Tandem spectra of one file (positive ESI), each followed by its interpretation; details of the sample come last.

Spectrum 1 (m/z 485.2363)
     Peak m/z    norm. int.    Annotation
     485.2383           100   precursor
     201.1638            44     C15H21+
      85.0290            39     C4H5O2+
     219.1743            36    C15H23O+
     127.0393            35     C6H7O3+
     105.0186            29     C3H5O4+
     109.0288            20     C6H5O2+
      97.0289            20     C5H5O2+
     237.1846            19   C15H25O2+
      87.0082            15     C3H3O3+
     145.1013            14     C11H13+
     159.1171            13     C12H15+
     435.1992            13
      95.0860            11      C7H11+
     145.0497             9     C6H9O4+
     213.1271             9    C15H17O+
     161.1328             9     C12H17+
     208.0967             8
-> Likely formula C24H36O10 ([M+H]+, ion C24H37O10+). Estimated probability 0.76. It comes off at 190 s.

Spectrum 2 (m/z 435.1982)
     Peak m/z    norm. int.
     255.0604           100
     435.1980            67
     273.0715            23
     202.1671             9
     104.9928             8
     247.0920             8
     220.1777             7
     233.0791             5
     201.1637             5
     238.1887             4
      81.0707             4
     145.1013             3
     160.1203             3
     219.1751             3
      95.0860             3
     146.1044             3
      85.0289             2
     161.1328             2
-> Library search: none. No confident formula. It comes off at 192 s.

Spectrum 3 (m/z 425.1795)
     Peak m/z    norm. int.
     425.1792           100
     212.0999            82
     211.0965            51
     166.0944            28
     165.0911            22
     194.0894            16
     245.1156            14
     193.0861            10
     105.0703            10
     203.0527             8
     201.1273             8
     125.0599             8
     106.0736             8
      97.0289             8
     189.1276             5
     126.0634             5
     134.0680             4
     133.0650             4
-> Tentative composition C19H30NaO9+. This scan alone may not settle the call. It comes off at 194 s.

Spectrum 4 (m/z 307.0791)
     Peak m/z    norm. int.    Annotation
     275.0526           100 C12H12NaO6+ (loss of CH4O)
     307.0790            54   precursor
      80.9485            32
     231.0630            14 C11H12NaO4+ (loss of C2H4O3)
     247.0573             5 C11H12NaO5+ (loss of C2H4O2)
     249.0741             4 C11H14NaO5+ (loss of C2H2O2)
     191.0704             4
     199.0361             3
     243.0265             2
-> Likely formula C13H16O7 ([M+Na]+, ion C13H16NaO7+). Estimated probability 0.72. It comes off at 199 s.

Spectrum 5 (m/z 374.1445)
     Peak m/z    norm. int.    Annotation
      91.0548           100       C7H7+
     127.0392            53     C6H7O3+
      85.0290            52     C4H5O2+
     105.0187            43     C3H5O4+
      97.0289            25     C5H5O2+
     109.0288            19     C6H5O2+
      87.0083            18     C3H3O3+
     145.0498            18     C6H9O4+
     231.0500            14 C9H11O7+ (loss of C7H13NO2)
     159.0288            11     C6H7O5+
      99.0445             9     C5H7O2+
      81.0341             8      C5H5O+
     108.0449             4
     199.0754             3
     145.0649             3
     189.0392             3
     175.0756             2
     217.0859             2
-> Tentatively O=C(O)CC(=O)OCC1OC(OCc2ccccc2)C(O)C(O)C1O or a related isomer (C16H20O9, [M+NH4]+). Estimated probability 0.56. It comes off at 200 s.
Structure candidates for C16H20O9 [M+NH4]+, most likely first: O=C(O)CC(=O)OCC1OC(OCc2ccccc2)C(O)C(O)C1O 0.56 | something else 0.44

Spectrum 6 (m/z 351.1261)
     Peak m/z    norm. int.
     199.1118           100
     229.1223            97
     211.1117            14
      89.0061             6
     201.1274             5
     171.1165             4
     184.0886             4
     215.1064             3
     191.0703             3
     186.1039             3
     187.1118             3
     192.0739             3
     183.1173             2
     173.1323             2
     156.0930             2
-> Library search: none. Candidate ion formulas, none certain: C18H23O5S+ (score 0.45, explains 85%). It comes off at 202 s.

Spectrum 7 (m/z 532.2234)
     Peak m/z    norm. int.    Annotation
     231.1379           100   C15H19O2+
     213.1274            66    C15H17O+
     249.1483            10   C15H21O3+
     353.1420             8 C18H25O5S+ (loss of C6H13NO5)
     185.1326             6     C14H17+
     215.1436             4
     201.1279             4
     127.0392             3
      85.0289             3
     233.1532             3
     171.1168             3
     189.1265             3
     267.1593             3
     335.1313             2
     145.1011             2
     203.1438             2
      97.0291             2
     219.1378             2
-> Tentative composition C24H38NO10S+. Estimated probability 0.63. It comes off at 204 s.

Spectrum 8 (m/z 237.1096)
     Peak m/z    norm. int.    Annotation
     237.1097           100   precursor
     159.1169            18
     201.1640            16
     173.1325            13
     219.1744            13
     161.1325            12
     145.1012            10 C11H13+ (loss of H5NaO4)
     119.0858            10 C9H11+ (loss of C2H7NaO4)
     107.0859             9 C8H11+ (loss of C3H7NaO4)
      95.0860             9 C7H11+ (loss of C4H7NaO4)
     105.0703             9 C8H9+ (loss of C3H9NaO4)
      81.0704             7 C6H9+ (loss of C5H9NaO4)
      93.0704             5 C7H9+ (loss of C4H9NaO4)
     133.1013             5 C10H13+ (loss of CH5NaO4)
     111.0808             5 C7H11O+ (loss of C4H7NaO3)
     109.1015             5 C8H13+ (loss of C3H5NaO4)
     121.1015             4 C9H13+ (loss of C2H5NaO4)
     131.0857             4 C10H11+ (loss of CH7NaO4)
-> Ion formula C11H18NaO4+; adduct and structure open. Possibly formed in the source. Estimated probability 0.97. It comes off at 205 s.

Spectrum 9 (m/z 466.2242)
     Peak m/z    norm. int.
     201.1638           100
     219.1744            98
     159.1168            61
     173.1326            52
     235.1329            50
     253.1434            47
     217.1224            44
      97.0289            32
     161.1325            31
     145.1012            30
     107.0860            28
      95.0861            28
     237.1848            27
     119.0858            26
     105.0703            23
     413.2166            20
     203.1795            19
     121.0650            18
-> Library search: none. No confident formula. Small ions: 173.1326 C13H17+, 161.1325 C12H17+, 159.1168 C12H15+, 145.1012 C11H13+, 121.0650 C8H9O+, 119.0858 C9H11+, 107.0860 C8H11+, 105.0703 C8H9+, 97.0289 C5H5O2+, 95.0861 C7H11+. It comes off at 207 s.

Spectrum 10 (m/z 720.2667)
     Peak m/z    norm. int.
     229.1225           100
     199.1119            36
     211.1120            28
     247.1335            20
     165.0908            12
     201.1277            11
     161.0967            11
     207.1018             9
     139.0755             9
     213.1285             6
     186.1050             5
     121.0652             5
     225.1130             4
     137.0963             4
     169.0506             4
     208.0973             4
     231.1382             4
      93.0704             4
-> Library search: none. Candidate ion formulas, none certain: C26H46N3O20+ (score 0.22, explains 97%); C38H42NO13+ (score 0.12, explains 94%). Small ions: 121.0652 C8H9O+. It comes off at 212 s.

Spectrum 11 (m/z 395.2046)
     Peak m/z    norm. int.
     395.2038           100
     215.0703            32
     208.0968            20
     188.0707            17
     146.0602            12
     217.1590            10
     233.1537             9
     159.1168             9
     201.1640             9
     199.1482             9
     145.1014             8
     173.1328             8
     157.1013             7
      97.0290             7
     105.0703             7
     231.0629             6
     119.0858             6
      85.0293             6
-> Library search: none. No confident formula. Small ions: 173.1328 C13H17+, 159.1168 C12H15+, 157.1013 C12H13+, 145.1014 C11H13+, 119.0858 C9H11+, 105.0703 C8H9+, 97.0290 C5H5O2+. It comes off at 212 s.

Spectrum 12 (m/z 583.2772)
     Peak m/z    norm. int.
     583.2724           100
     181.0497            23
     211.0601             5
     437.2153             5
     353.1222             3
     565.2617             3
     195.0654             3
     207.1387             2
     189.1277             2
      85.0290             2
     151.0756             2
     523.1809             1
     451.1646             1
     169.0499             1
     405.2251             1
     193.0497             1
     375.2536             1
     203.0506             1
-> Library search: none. No confident formula. Small ions: 169.0499 C8H9O4+, 85.0290 C4H5O2+. It comes off at 215 s.

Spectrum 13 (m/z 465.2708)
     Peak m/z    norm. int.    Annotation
     203.1795           100     C15H23+
     267.1953            72 C16H27O3+ (loss of C6H14O7)
      95.0860            67      C7H11+
      81.0705            64       C6H9+
     109.1015            53      C8H13+
     285.2059            46 C16H29O4+ (loss of C6H12O6)
     121.1014            41      C9H13+
     221.1902            30    C15H25O+
      87.0446            30     C4H7O2+
     123.1171            28      C9H15+
     133.1012            23     C10H13+
     239.2003            22   C15H27O2+
     217.1586            21    C15H21O+
     147.1169            21     C11H15+
     149.1327            20     C11H17+
     119.0857            20      C9H11+
     115.0392            20     C5H7O3+
     135.1170            19     C10H15+
-> Likely formula C22H40O10 ([M+H]+, ion C22H41O10+). Estimated probability 0.74. It comes off at 216 s.

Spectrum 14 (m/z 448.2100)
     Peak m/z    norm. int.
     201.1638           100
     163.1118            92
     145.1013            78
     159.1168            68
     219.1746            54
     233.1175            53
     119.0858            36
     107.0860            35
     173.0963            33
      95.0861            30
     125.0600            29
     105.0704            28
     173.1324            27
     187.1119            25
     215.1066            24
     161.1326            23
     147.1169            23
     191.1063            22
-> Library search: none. Candidate ion formulas, none certain: C20H35NO8P+ (score 0.25, explains 100%). Small ions: 173.1324 C13H17+, 163.1118 C11H15O+, 161.1326 C12H17+, 159.1168 C12H15+, 147.1169 C11H15+, 145.1013 C11H13+, 125.0600 C7H9O2+, 119.0858 C9H11+, 107.0860 C8H11+, 105.0704 C8H9+, 95.0861 C7H11+. It comes off at 216 s.

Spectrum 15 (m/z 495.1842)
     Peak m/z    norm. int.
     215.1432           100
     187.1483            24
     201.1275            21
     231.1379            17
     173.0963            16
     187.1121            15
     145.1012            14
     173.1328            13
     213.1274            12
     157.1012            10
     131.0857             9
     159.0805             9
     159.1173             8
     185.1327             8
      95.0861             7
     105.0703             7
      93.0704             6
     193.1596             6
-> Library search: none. Candidate ion formulas, none certain: C24H31O11+ (score 0.25, explains 100%). Small ions: 173.1328 C13H17+, 159.1173 C12H15+, 157.1012 C12H13+, 145.1012 C11H13+, 131.0857 C10H11+, 105.0703 C8H9+, 95.0861 C7H11+, 93.0704 C7H9+. It comes off at 219 s.

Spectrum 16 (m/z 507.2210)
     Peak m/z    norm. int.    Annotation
     507.2223           100   precursor
     489.2088            42 C24H34NaO9+ (loss of H2O)
     289.0533            35  C9H14NaO9+
     463.2322            12 C23H36NaO8+ (loss of CO2)
     177.0551            12    C10H9O3+
     445.2211             9 C23H34NaO7+ (loss of CH2O3)
     195.0657             7   C10H11O4+
     135.0811             5     C9H11O+
      97.0290             5     C5H5O2+
     145.0291             5     C9H5O2+
     245.0645             4  C8H14NaO7+
     105.0702             4       C8H9+
     433.1870             4 C23H29O8+ (loss of CH7NaO2)
      85.0294             3     C4H5O2+
     198.0727             3
     332.4002             3
     223.1302             3 C11H20NaO3+
     145.1019             3     C11H13+
-> Tentative composition C24H36NaO10+. This ion alone may not settle the call. Estimated probability 0.59. It comes off at 222 s.

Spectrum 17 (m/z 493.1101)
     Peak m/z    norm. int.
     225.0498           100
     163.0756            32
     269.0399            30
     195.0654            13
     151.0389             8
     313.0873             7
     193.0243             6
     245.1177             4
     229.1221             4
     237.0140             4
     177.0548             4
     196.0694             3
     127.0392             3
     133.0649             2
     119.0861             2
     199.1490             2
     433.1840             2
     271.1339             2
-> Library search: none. Candidate ion formulas, none certain: C22H25N2O7S2+ (score 0.38, explains 97%). It comes off at 223 s.

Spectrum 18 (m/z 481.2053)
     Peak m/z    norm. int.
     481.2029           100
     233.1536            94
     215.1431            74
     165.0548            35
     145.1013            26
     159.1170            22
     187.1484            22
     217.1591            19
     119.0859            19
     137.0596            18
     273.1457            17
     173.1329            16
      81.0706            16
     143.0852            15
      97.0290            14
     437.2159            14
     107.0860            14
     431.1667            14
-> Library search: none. Candidate ion formulas, none certain: C22H34NaO10+ (score 0.18, explains 92%). Losses from the precursor: CO2 to 437.2159. Small ions: 173.1329 C13H17+, 159.1170 C12H15+, 145.1013 C11H13+, 119.0859 C9H11+, 107.0860 C8H11+, 97.0290 C5H5O2+, 81.0706 C6H9+. It comes off at 224 s.

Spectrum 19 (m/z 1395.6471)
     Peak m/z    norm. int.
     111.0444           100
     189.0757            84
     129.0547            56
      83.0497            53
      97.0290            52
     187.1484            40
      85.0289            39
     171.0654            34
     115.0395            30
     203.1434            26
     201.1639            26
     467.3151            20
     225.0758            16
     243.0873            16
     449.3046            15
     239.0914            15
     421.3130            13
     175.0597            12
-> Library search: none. No confident formula. Small ions: 129.0547 C6H9O3+, 115.0395 C5H7O3+, 111.0444 C6H7O2+, 97.0290 C5H5O2+, 85.0289 C4H5O2+, 83.0497 C5H7O+. It comes off at 228 s.

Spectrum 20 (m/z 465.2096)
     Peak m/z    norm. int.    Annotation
     465.2108           100   precursor
     275.1617            15 C15H24NaO3+ (loss of C7H10O6)
     257.1509            11 C15H22NaO2+
     415.1728            10
     424.2389             8
     217.1582             8    C15H21O+
     447.1997             5 C22H32NaO8+ (loss of H2O)
     201.1642             4     C15H21+
     199.1483             4     C15H19+
     433.1803             4
     145.1012             4     C11H13+
     271.1298             4
     159.1172             3     C12H15+
      95.0862             3      C7H11+
     157.1016             3     C12H13+
     119.0861             3      C9H11+
      97.0291             2     C5H5O2+
     173.1328             2     C13H17+
-> Tentative composition C22H34NaO9+. This scan alone may not settle the call. Estimated probability 0.79. It comes off at 230 s.

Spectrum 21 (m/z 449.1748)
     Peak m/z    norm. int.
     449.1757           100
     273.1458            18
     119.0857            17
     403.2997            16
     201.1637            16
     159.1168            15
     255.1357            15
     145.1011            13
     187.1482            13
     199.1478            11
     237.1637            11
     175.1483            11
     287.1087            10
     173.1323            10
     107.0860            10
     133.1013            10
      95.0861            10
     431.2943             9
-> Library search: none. No confident formula. Small ions: 173.1323 C13H17+, 159.1168 C12H15+, 145.1011 C11H13+, 133.1013 C10H13+, 119.0857 C9H11+, 107.0860 C8H11+, 95.0861 C7H11+. It comes off at 230 s.

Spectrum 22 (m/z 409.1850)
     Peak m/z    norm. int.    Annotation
     201.1273           100    C14H17O+
     109.0651            93      C7H9O+
     213.1272            89 C15H17O+ (loss of C6H12O7)
     249.1482            85 C15H21O3+ (loss of C6H8O5)
     185.1326            74     C14H17+
     231.1378            53 C15H19O2+ (loss of C6H10O6)
      97.0289            39     C5H5O2+
     215.1432            37 C15H19O+ (loss of C6H10O7)
     157.1013            31     C12H13+
     203.1429            26    C14H19O+
     173.1325            26     C13H17+
     198.1045            23   C14H14O+•
      85.0290            20     C4H5O2+
     145.1012            20     C11H13+
     159.1169            19     C12H15+
     105.0704            19       C8H9+
     161.0960            18    C11H13O+
     173.0957            17    C12H13O+
-> Tentative composition C21H29O8+. This ion alone may not settle the call. Estimated probability 0.79. It comes off at 239 s.

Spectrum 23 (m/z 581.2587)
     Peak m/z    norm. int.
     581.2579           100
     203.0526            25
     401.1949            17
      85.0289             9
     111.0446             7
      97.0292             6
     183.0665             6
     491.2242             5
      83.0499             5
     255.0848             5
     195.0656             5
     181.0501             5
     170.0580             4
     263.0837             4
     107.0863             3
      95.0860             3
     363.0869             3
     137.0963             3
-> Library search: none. No confident formula. Losses from the precursor: C6H12O6 to 401.1949. Small ions: 137.0963 C9H13O+, 111.0446 C6H7O2+, 107.0863 C8H11+, 97.0292 C5H5O2+, 95.0860 C7H11+, 85.0289 C4H5O2+, 83.0499 C5H7O+. It comes off at 241 s.

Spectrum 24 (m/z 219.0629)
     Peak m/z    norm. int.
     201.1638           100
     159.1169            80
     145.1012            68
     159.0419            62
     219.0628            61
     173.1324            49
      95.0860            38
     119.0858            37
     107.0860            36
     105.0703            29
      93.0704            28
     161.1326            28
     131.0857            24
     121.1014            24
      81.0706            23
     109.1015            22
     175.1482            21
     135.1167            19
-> Likely formula C10H12O4 ([M+Na]+, ion C10H12NaO4+). Much of the strong signal is not assigned to this ion. It comes off at 244 s.

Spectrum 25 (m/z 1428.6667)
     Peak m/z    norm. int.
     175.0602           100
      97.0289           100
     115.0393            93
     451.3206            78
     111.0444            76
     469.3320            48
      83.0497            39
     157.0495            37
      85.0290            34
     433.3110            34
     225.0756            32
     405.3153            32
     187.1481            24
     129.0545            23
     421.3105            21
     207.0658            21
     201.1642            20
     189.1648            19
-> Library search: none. No confident formula. Small ions: 129.0545 C6H9O3+, 115.0393 C5H7O3+, 111.0444 C6H7O2+, 97.0289 C5H5O2+, 85.0290 C4H5O2+, 83.0497 C5H7O+. It comes off at 244 s.

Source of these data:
Organism: Stachytarpheta cayennensis
Mass spectrometer: Q Exactive
Preparation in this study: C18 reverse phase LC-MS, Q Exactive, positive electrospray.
This injection: extract: methanol-water (4:1); latitude and longitude as deposited: 21.63 N, 158.04 W; material: plant; method: C18 reverse phase, positive mode, Q Exactive
Study: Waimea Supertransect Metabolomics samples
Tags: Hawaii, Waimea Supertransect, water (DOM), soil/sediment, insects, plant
